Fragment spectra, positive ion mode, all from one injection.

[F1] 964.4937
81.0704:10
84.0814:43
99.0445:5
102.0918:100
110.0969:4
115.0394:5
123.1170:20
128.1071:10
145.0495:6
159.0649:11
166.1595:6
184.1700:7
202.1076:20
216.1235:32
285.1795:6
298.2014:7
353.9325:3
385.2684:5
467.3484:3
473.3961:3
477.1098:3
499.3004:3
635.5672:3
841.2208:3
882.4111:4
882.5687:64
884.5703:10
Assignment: By mass alone: 166.1595 C11H20N+, 128.1071 C7H14NO+, 123.1170 C9H15+, 115.0394 C5H7O3+, 102.0918 C5H12NO+, 99.0445 C5H7O2+, 84.0814 C5H10N+, 81.0704 C6H9+. Commonly read as 84.0814 (lysine or pipecolate immonium), though other structures fit. tR 7.8 min.

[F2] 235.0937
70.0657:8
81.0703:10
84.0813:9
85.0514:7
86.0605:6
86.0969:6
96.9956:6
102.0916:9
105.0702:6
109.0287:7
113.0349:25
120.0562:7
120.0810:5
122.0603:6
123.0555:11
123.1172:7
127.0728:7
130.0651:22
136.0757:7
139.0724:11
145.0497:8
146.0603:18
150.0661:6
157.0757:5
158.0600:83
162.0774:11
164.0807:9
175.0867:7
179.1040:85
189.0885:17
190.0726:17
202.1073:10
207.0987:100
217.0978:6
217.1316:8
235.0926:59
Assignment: Precursor loses CO to 207.0987, CH3NO to 190.0726, CH2O2 to 189.0885. By mass alone: 162.0774 C7H8N5+, 158.0600 C10H8NO+, 150.0661 C7H8N3O+, 145.0497 C6H9O4+, 130.0651 C9H8N+, 123.1172 C9H15+, 120.0562 C6H6N3+, 113.0349 C4H5N2O2+, 109.0287 C6H5O2+, 105.0702 C8H9+, 102.0916 C5H12NO+, 86.0605 C4H8NO+, 81.0703 C6H9+, 70.0657 C4H8N+. Commonly read as 130.0651 (indole methylene), though other structures fit. tR 7.8 min.

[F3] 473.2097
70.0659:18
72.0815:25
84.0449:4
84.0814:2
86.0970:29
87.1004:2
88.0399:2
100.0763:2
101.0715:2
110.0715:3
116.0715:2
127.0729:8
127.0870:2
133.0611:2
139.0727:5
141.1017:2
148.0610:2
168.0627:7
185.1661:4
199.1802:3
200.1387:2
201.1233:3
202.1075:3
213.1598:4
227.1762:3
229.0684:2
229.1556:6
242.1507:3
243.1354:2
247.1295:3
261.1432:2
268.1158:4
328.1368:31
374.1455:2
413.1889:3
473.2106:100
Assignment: By mass alone: 148.0610 C5H10NO4+, 127.0870 C6H11N2O+, 110.0715 C5H8N3+, 101.0715 C4H9N2O+, 100.0763 C5H10NO+, 88.0399 C3H6NO2+, 86.0970 C5H12N+, 84.0814 C5H10N+, 84.0449 C4H6NO+, 72.0815 C4H10N+. Commonly read as 86.0970 (leucine or isoleucine immonium), though other structures fit. tR 7.8 min.

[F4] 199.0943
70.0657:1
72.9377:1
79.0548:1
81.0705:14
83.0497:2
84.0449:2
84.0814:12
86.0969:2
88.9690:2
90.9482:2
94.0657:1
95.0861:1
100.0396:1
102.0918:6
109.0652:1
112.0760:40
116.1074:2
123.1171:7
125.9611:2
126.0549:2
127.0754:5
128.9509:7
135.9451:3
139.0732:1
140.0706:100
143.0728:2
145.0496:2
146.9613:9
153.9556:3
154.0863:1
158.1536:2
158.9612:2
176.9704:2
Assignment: By mass alone: 140.0706 C7H10NO2+, 127.0754 C7H11O2+. tR 7.7 min.

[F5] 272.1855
70.0658:15 "C4H8N+"
72.0815:10 "C4H10N+"
74.0607:100 "C3H8NO+"
81.0705:28 "C6H9+"
84.0450:25 "C4H6NO+"
84.0814:18 "C5H10N+"
85.0483:5
85.0653:4
86.0970:13 "C5H12N+"
95.0859:4
100.0761:16 "C5H10NO+"
102.0918:12 "C5H12NO+"
116.0706:5 "C5H10NO2+"
120.0577:15 "C8H8O+•"
120.0809:5 "C8H10N+"
123.1170:38 "C9H15+"
124.1202:7
125.1236:3
127.0727:10
130.0498:5 "C5H8NO3+"
132.0807:3
136.0757:4 "C8H10NO+"
139.0391:4 "C7H7O3+"
139.0724:10
140.1438:3
143.0938:4
145.0495:8 "C6H9O4+"
146.1177:11 "C7H16NO2+"
151.9591:5
152.0711:5
156.1381:11 "C9H18NO+"
162.0764:4 "C6H12NO4+"
187.1076:4
195.9490:6
202.1072:9 "C9H16NO4+ loss of C5H10"
213.9595:4
Assignment: C14H26NO4+; most likely C14H25NO4 as [M+H]+. No structure assigned. tR 7.8 min.

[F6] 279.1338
147.0916:100 "C9H11N2+"
219.0569:13
279.1324:3 "C14H19N2O4+ precursor"
Assignment: [M+H]+ of C14H18N2O4, probably alpha-ribazole, Cc1cc2ncn(C3OC(CO)C(O)C3O)c2cc1C. Likely class: Nucleoside and nucleotide analogues. tR 7.7 min.
Possible structures for C14H18N2O4 [M+H]+ (probability): alpha-ribazole, Cc1cc2ncn(C3OC(CO)C(O)C3O)c2cc1C, p=0.79; something else, p=0.21

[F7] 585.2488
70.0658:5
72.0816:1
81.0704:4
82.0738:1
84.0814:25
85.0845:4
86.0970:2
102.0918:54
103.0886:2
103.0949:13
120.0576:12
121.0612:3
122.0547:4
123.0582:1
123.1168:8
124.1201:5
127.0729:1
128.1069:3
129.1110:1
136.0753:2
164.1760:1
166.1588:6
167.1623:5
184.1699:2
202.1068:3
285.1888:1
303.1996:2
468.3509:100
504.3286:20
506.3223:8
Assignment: By mass alone: 123.1168 C9H15+, 102.0918 C5H12NO+, 84.0814 C5H10N+, 70.0658 C4H8N+. Commonly read as 84.0814 (lysine or pipecolate immonium), though other structures fit. tR 7.7 min.

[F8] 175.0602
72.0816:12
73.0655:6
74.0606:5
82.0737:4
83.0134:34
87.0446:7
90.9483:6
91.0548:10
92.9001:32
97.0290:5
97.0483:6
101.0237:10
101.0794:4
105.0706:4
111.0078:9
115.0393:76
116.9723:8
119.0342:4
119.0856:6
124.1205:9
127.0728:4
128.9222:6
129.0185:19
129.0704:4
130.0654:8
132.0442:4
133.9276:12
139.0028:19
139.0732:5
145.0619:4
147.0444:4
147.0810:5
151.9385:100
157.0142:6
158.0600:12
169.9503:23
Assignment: Composition C7H11O5+; not identified further. This scan alone may not settle the call. tR 7.8 min.

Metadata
Organisms in the study include: Fungi, Bacteria, Eukaryota
Preparation in this study: Sediment extracts analysed by UHPLC coupled to Q Exactive Orbitrap mass spectrometer.
Material: ocean sediment
Method: UHPLC Q Exactive Orbitrap
Title: Ocean Sediments
MassIVE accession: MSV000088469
